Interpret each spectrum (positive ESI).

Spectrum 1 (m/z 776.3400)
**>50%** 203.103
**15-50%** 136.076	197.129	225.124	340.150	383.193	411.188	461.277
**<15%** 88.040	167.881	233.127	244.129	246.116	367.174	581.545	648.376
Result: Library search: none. Formula: undetermined. Fragments with one fitting formula: 136.076 C8H10NO+, 88.040 C3H6NO2+. Eluted at 2.4 min.

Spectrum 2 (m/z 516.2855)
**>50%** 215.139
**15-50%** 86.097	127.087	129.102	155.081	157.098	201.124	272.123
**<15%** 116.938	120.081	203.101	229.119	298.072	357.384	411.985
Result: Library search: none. Formula: undetermined. Fragments with one fitting formula: 157.098 C7H13N2O2+, 155.081 C7H11N2O2+, 129.102 C6H13N2O+, 127.087 C6H11N2O+, 120.081 C8H10N+, 86.097 C5H12N+. Eluted at 2.6 min.

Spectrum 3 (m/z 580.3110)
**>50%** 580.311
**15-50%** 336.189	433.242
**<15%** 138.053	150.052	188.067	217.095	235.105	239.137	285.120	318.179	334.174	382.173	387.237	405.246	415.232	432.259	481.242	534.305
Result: Likely CC(C)C(N)C(=O)NC(C(=O)N1CCCC1C(=O)N1CCCC1C(=O)NC(Cc1ccccc1)C(=O)O)C(C)C or a close isomer (C29H43N5O6, [M+Na]+). Likely class: Polypeptides. (p = 0.78). Eluted at 2.7 min.
Ranked candidates for C29H43N5O6 [M+Na]+: CC(C)C(N)C(=O)NC(C(=O)N1CCCC1C(=O)N1CCCC1C(=O)NC(Cc1ccccc1)C(=O)O)C(C)C 0.78; not listed 0.22
Annotated peaks: 138.053 = C5H9NNaO2+; 235.105 = C10H16N2NaO3+; 239.137 = C10H20N2NaO3+; 387.237 = C19H32N4NaO3+; 433.242 = C20H34N4NaO5+; 580.311 = C29H43N5NaO6+ precursor

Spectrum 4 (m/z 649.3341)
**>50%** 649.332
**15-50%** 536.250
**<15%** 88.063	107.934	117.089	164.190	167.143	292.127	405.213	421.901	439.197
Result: Tentatively Isoleucine, L-prolyl-phenylalanyl-prolylglycyl-prolyl-, CCC(C)C(NC(=O)C1CCCN1C(=O)CNC(=O)C1CCCN1C(=O)C(Cc1ccccc1)NC(=O)C1CCCN1)C(=O)O or a related isomer (C32H46N6O7, [M+Na]+). Likely class: Polypeptides. (p = 0.69). Eluted at 2.9 min.
Ranked candidates for C32H46N6O7 [M+Na]+: Isoleucine, L-prolyl-phenylalanyl-prolylglycyl-prolyl-, CCC(C)C(NC(=O)C1CCCN1C(=O)CNC(=O)C1CCCN1C(=O)C(Cc1ccccc1)NC(=O)C1CCCN1)C(=O)O 0.69; CC(C)CC(NC(=O)C1CCCN1C(=O)CNC(=O)C1CCCN1C(=O)C(Cc1ccccc1)NC(=O)C1CCCN1)C(=O)O (in silico) 0.03; not listed 0.28
Annotated peaks: 292.127 = C12H19N3NaO4+; 439.197 = C23H27N4O5+; 649.332 = C32H46N6NaO7+ precursor

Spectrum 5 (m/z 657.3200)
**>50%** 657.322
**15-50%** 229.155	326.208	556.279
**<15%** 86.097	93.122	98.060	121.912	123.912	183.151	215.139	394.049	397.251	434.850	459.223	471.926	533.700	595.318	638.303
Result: C30H46N6NaO9+; most likely C30H46N6O9 as [M+Na]+. No structure assigned. A better scan would help confirm this. (p = 0.83). Eluted at 2.5 min.
Ranked candidates for C30H46N6O9 [M+Na]+: CC(C)CC(NC(=O)C1CCCN1C(=O)C1CCC(=O)N1)C(=O)N1CCCC1C(=O)N1CCCC1C(=O)NC(C(=O)O)C(C)O (in silico) 0.10; CCC(C)C(NC(=O)C1CCCN1C(=O)C1CCC(=O)N1)C(=O)N1CCCC1C(=O)N1CCCC1C(=O)NC(C(=O)O)C(C)O (in silico) 0.06; not listed 0.84
Annotated peaks: 86.097 = C5H12N+; 98.060 = C5H8NO+; 215.139 = C10H19N2O3+; 229.155 = C11H21N2O3+; 326.208 = C16H28N3O4+; 556.279 = C28H38N5O7+; 657.322 = C30H46N6NaO9+ precursor

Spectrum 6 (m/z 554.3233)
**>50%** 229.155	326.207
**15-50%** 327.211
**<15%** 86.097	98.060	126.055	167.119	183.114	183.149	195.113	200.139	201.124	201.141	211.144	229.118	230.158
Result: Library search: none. Tentative formulas, best first: C31H44N3O6+ (score 0.24, explains 89%). Fragments with one fitting formula: 126.055 C6H8NO2+. Eluted at 2.7 min.

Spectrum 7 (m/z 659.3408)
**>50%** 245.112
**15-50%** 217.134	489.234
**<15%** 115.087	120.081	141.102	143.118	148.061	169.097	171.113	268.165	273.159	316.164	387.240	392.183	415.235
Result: Likely CC(NC(=O)C(N)C(C)C)C(=O)N1CCCC1C(=O)NC(Cc1ccccc1)C(=O)N1CCCC1C(=O)NC(CCC(=O)O)C(=O)O or a close isomer (C32H46N6O9, [M+H]+). Likely class: Carboxylic acids and derivatives. (p = 0.79). Eluted at 2.4 min.
Ranked candidates for C32H46N6O9 [M+H]+: CC(NC(=O)C(N)C(C)C)C(=O)N1CCCC1C(=O)NC(Cc1ccccc1)C(=O)N1CCCC1C(=O)NC(CCC(=O)O)C(=O)O 0.79; not listed 0.21
Annotated peaks: 120.081 = C8H10N+; 217.134 = C13H17N2O+; 245.112 = C10H17N2O5+; 268.165 = C13H22N3O3+; 489.234 = C24H33N4O7+

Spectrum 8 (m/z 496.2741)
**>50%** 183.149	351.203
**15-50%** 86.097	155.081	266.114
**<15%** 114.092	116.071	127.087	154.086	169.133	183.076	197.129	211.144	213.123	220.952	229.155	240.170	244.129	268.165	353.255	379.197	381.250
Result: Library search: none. Formula: undetermined. Fragments with one fitting formula: 155.081 C7H11N2O2+, 116.071 C5H10NO2+, 86.097 C5H12N+. Eluted at 2.4 min.

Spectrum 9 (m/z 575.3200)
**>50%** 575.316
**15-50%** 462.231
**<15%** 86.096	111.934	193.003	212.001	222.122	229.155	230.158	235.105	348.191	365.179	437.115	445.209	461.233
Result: Tentatively CCC(C)C(NC(=O)C(N)CC(N)=O)C(=O)N1CCCC1C(=O)N1CCCC1C(=O)NC(CC(C)C)C(=O)O or a related isomer (C26H44N6O7, [M+Na]+). (p = 0.52). Eluted at 2.7 min.
Ranked candidates for C26H44N6O7 [M+Na]+: CCC(C)C(NC(=O)C(N)CC(N)=O)C(=O)N1CCCC1C(=O)N1CCCC1C(=O)NC(CC(C)C)C(=O)O 0.43; CCC(C)C(NC(=O)C1CCCN1C(=O)C1CCCN1C(=O)C(NC(=O)C(N)CC(N)=O)C(C)CC)C(=O)O (in silico) 0.03; not listed 0.54
Annotated peaks: 86.096 = C5H12N+; 222.122 = C9H17N3NaO2+; 229.155 = C11H21N2O3+; 230.158 = C7H21N5NaO2+; 235.105 = C10H16N2NaO3+; 462.231 = C20H33N5NaO6+; 575.316 = C26H44N6NaO7+ precursor

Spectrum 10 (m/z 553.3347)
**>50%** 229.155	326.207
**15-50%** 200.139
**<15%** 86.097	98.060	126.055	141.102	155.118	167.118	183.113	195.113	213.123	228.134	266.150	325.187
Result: Tentatively CCC(C)C(NC(=O)C(N)CC(N)=O)C(=O)N1CCCC1C(=O)N1CCCC1C(=O)NC(CC(C)C)C(=O)O or a related isomer (C26H44N6O7, [M+H]+). Likely class: Polypeptides. (p = 0.53). Eluted at 2.5 min.
Ranked candidates for C26H44N6O7 [M+H]+: CCC(C)C(NC(=O)C(N)CC(N)=O)C(=O)N1CCCC1C(=O)N1CCCC1C(=O)NC(CC(C)C)C(=O)O 0.30; CCC(C)C(NC(=O)C1CCCN1C(=O)C1CCCN1C(=O)C(NC(=O)C(N)CC(N)=O)C(C)CC)C(=O)O (in silico) 0.10; not listed 0.60
Annotated peaks: 86.097 = C5H12N+; 126.055 = C6H8NO2+; 200.139 = C9H18N3O2+; 228.134 = C10H18N3O3+; 229.155 = C11H21N2O3+; 326.207 = C16H28N3O4+

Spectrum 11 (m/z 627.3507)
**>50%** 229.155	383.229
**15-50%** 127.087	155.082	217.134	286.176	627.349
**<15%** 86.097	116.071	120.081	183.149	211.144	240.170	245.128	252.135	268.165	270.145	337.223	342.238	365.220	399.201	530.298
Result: Likely Isoleucine, L-prolyl-phenylalanyl-prolylglycyl-prolyl-, CCC(C)C(NC(=O)C1CCCN1C(=O)CNC(=O)C1CCCN1C(=O)C(Cc1ccccc1)NC(=O)C1CCCN1)C(=O)O or a close isomer (C32H46N6O7, [M+H]+). Likely class: Polypeptides. (p = 0.72). Eluted at 2.8 min.
Ranked candidates for C32H46N6O7 [M+H]+: Isoleucine, L-prolyl-phenylalanyl-prolylglycyl-prolyl-, CCC(C)C(NC(=O)C1CCCN1C(=O)CNC(=O)C1CCCN1C(=O)C(Cc1ccccc1)NC(=O)C1CCCN1)C(=O)O 0.72; CC(C)CC(NC(=O)C1CCCN1C(=O)CNC(=O)C1CCCN1C(=O)C(Cc1ccccc1)NC(=O)C1CCCN1)C(=O)O (in silico) 0.03; not listed 0.25
Annotated peaks: 127.087 = C6H11N2O+; 155.082 = C7H11N2O2+; 183.149 = C10H19N2O+; 217.134 = C13H17N2O+; 229.155 = C11H21N2O3+; 245.128 = C14H17N2O2+; 252.135 = C12H18N3O3+; 286.176 = C13H24N3O4+; 383.229 = C18H31N4O5+; 530.298 = C27H40N5O6+ (C5H7NO lost); 627.349 = C32H47N6O7+ precursor

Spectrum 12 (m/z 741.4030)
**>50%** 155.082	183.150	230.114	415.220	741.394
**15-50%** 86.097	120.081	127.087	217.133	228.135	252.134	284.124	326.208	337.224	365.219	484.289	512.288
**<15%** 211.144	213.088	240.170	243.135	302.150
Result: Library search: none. Formula: undetermined. Fragments with one fitting formula: 155.082 C7H11N2O2+, 127.087 C6H11N2O+, 120.081 C8H10N+, 86.097 C5H12N+. Eluted at 2.5 min.

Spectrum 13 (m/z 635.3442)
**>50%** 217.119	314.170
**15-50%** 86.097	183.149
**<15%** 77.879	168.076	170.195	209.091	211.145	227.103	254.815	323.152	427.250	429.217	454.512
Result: C30H47N6O9+; most likely C30H46N6O9 as [M+H]+. No structure assigned. (p = 0.89). Eluted at 2.6 min.
Ranked candidates for C30H46N6O9 [M+H]+: CC(C)CC(NC(=O)C1CCCN1C(=O)C1CCC(=O)N1)C(=O)N1CCCC1C(=O)N1CCCC1C(=O)NC(C(=O)O)C(C)O (in silico) 0.13; CCC(C)C(NC(=O)C1CCCN1C(=O)C1CCC(=O)N1)C(=O)N1CCCC1C(=O)N1CCCC1C(=O)NC(C(=O)O)C(C)O (in silico) 0.03; not listed 0.84
Annotated peaks: 86.097 = C5H12N+; 168.076 = C7H10N3O2+; 183.149 = C10H19N2O+; 209.091 = C10H13N2O3+; 211.145 = C11H19N2O2+; 314.170 = C14H24N3O5+; 429.217 = C27H29N2O3+

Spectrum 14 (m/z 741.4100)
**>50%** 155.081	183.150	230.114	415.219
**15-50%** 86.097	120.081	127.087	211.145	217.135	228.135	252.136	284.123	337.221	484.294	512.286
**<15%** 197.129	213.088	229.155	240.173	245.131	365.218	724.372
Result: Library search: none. Formula: undetermined. Fragments with one fitting formula: 155.081 C7H11N2O2+, 127.087 C6H11N2O+, 120.081 C8H10N+, 86.097 C5H12N+. Eluted at 2.5 min.

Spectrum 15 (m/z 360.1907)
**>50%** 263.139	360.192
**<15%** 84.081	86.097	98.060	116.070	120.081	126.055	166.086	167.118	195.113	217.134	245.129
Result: Tentatively Pro-Pro-Phe, O=C(O)C(Cc1ccccc1)NC(=O)C1CCCN1C(=O)C1CCCN1 or a related isomer (C19H25N3O4, [M+H]+). Likely class: Polypeptides. (p = 0.56). Eluted at 2.6 min.
Ranked candidates for C19H25N3O4 [M+H]+: Pro-Pro-Phe, O=C(O)C(Cc1ccccc1)NC(=O)C1CCCN1C(=O)C1CCCN1 0.56; Pro-Phe-Pro, O=C(NC(Cc1ccccc1)C(=O)N1CCCC1C(=O)O)C1CCCN1 0.09; not listed 0.35
Annotated peaks: 98.060 = C5H8NO+; 120.081 = C8H10N+; 126.055 = C6H8NO2+; 166.086 = C9H12NO2+; 195.113 = C10H15N2O2+; 217.134 = C13H17N2O+; 263.139 = C14H19N2O3+ (C5H7NO lost); 360.192 = C19H26N3O4+ precursor

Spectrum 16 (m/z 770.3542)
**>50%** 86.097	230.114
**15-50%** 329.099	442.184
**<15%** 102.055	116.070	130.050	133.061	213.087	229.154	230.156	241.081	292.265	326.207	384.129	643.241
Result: C33H52N7O14+; most likely C33H51N7O14 as [M+H]+. No structure assigned. Likely class: Carboxylic acids and derivatives. (p = 0.75). Eluted at 2.5 min.
Annotated peaks: 86.097 = C5H12N+; 102.055 = C4H8NO2+; 133.061 = C4H9N2O3+; 213.087 = C9H13N2O4+; 230.114 = C9H16N3O4+

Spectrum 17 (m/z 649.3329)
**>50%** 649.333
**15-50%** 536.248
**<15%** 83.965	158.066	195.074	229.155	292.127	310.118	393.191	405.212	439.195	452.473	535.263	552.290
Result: Likely Isoleucine, L-prolyl-phenylalanyl-prolylglycyl-prolyl-, CCC(C)C(NC(=O)C1CCCN1C(=O)CNC(=O)C1CCCN1C(=O)C(Cc1ccccc1)NC(=O)C1CCCN1)C(=O)O or a close isomer (C32H46N6O7, [M+Na]+). Likely class: Polypeptides. (p = 0.70). Eluted at 2.8 min.
Ranked candidates for C32H46N6O7 [M+Na]+: Isoleucine, L-prolyl-phenylalanyl-prolylglycyl-prolyl-, CCC(C)C(NC(=O)C1CCCN1C(=O)CNC(=O)C1CCCN1C(=O)C(Cc1ccccc1)NC(=O)C1CCCN1)C(=O)O 0.70; CC(C)CC(NC(=O)C1CCCN1C(=O)CNC(=O)C1CCCN1C(=O)C(Cc1ccccc1)NC(=O)C1CCCN1)C(=O)O (in silico) 0.03; not listed 0.27
Annotated peaks: 195.074 = C7H12N2NaO3+; 292.127 = C12H19N3NaO4+; 536.248 = C26H35N5NaO6+; 649.333 = C32H46N6NaO7+ precursor

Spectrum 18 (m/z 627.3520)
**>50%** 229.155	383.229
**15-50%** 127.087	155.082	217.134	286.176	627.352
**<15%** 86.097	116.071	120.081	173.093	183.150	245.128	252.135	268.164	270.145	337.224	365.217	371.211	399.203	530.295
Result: Likely Isoleucine, L-prolyl-phenylalanyl-prolylglycyl-prolyl-, CCC(C)C(NC(=O)C1CCCN1C(=O)CNC(=O)C1CCCN1C(=O)C(Cc1ccccc1)NC(=O)C1CCCN1)C(=O)O or a close isomer (C32H46N6O7, [M+H]+). Likely class: Polypeptides. (p = 0.72). Eluted at 2.9 min.
Ranked candidates for C32H46N6O7 [M+H]+: Isoleucine, L-prolyl-phenylalanyl-prolylglycyl-prolyl-, CCC(C)C(NC(=O)C1CCCN1C(=O)CNC(=O)C1CCCN1C(=O)C(Cc1ccccc1)NC(=O)C1CCCN1)C(=O)O 0.72; CC(C)CC(NC(=O)C1CCCN1C(=O)CNC(=O)C1CCCN1C(=O)C(Cc1ccccc1)NC(=O)C1CCCN1)C(=O)O (in silico) 0.03; not listed 0.25
Annotated peaks: 127.087 = C6H11N2O+; 155.082 = C7H11N2O2+; 183.150 = C10H19N2O+; 217.134 = C13H17N2O+; 229.155 = C11H21N2O3+; 245.128 = C14H17N2O2+; 252.135 = C12H18N3O3+; 270.145 = C12H20N3O4+; 286.176 = C13H24N3O4+; 383.229 = C18H31N4O5+; 627.352 = C32H47N6O7+ precursor

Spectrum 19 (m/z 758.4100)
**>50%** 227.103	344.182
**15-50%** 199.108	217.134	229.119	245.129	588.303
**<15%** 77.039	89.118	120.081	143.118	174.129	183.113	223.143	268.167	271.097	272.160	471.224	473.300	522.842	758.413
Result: C37H56N7O10+; most likely C37H55N7O10 as [M+H]+. No structure assigned. (p = 0.81). Eluted at 2.9 min.
Ranked candidates for C37H55N7O10 [M+H]+: CC(NC(=O)C(N)C(C)C)C(=O)N1CCCC1C(=O)NC(Cc1ccccc1)C(=O)N1CCCC1C(=O)NC(CCC(=O)O)C(=O)NC(C(=O)O)C(C)C (in silico) 0.15; not listed 0.85
Annotated peaks: 120.081 = C8H10N+; 199.108 = C9H15N2O3+; 217.134 = C13H17N2O+; 227.103 = C10H15N2O4+; 245.129 = C14H17N2O2+; 272.160 = C12H22N3O4+; 588.303 = C29H42N5O8+; 758.413 = C37H56N7O10+ precursor

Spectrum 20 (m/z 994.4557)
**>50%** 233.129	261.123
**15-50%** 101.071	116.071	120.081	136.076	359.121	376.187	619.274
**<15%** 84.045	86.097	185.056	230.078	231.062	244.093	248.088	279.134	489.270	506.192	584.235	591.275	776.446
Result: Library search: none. Formula: undetermined. Fragments with one fitting formula: 136.076 C8H10NO+, 120.081 C8H10N+, 116.071 C5H10NO2+, 101.071 C4H9N2O+, 86.097 C5H12N+, 84.045 C4H6NO+. Eluted at 2.9 min.

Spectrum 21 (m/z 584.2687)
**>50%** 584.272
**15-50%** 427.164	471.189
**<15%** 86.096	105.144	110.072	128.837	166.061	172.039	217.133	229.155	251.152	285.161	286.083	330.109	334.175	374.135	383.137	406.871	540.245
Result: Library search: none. Formula: undetermined. Fragments with one fitting formula: 166.061 C7H8N3O2+, 110.072 C5H8N3+, 86.096 C5H12N+. Eluted at 2.4 min.

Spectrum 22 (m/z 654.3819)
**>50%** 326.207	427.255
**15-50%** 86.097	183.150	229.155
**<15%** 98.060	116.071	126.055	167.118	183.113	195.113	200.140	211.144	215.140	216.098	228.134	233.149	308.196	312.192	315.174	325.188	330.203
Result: Tentatively CCC(C)C(NC(=O)C(N)CC(N)=O)C(=O)N1CCCC1C(=O)N1CCCC1C(=O)NC(CC(C)C)C(=O)NC(C(=O)O)C(C)O or a related isomer (C30H51N7O9, [M+H]+). Likely class: Polypeptides. (p = 0.52). Eluted at 2.5 min.
Ranked candidates for C30H51N7O9 [M+H]+: CCC(C)C(NC(=O)C(N)CC(N)=O)C(=O)N1CCCC1C(=O)N1CCCC1C(=O)NC(CC(C)C)C(=O)NC(C(=O)O)C(C)O 0.17; CC(C)CC(NC(=O)C1CCCN1C(=O)C1CCCN1C(=O)C(CC(C)C)NC(=O)C(N)CC(N)=O)C(=O)NC(C(=O)O)C(C)O 0.06; not listed 0.77
Annotated peaks: 86.097 = C5H12N+; 98.060 = C5H8NO+; 126.055 = C6H8NO2+; 183.150 = C10H19N2O+; 195.113 = C10H15N2O2+; 200.140 = C9H18N3O2+; 211.144 = C11H19N2O2+; 216.098 = C8H14N3O4+; 229.155 = C11H21N2O3+; 308.196 = C16H26N3O3+; 326.207 = C16H28N3O4+; 427.255 = C20H35N4O6+

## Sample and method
Organism: Bacillus
MS platform: Q Exactive
Study design: Bacillus strain 6639 was grown on solid medium at two temperatures, 30 C and 37 C, to compare its metabolite profiles. Uninoculated medium runs serve as controls.
Strain: 6639
Medium: M solid medium
Setting: 30 C incubation
Project: Bacillus 6639
Keywords: Bacillus 6639
